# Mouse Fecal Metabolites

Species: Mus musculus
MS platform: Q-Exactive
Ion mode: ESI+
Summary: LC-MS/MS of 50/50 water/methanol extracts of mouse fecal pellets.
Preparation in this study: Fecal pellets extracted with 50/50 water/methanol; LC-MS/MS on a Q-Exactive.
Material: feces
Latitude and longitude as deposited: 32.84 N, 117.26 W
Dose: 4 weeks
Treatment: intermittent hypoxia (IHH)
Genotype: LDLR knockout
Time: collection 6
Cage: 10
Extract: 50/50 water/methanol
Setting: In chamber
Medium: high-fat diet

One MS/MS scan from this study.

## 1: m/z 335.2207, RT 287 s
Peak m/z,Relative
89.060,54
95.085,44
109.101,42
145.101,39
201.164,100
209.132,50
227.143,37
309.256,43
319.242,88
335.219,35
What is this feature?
Composition C20H31O4+; not identified further. This scan alone may not settle the call. (p = 0.94).
Peaks: 335.219: C20H31O4+ precursor | 201.164: C15H21+ | 145.101: C11H13+ | 109.101: C8H13+ | 95.085: C7H11+
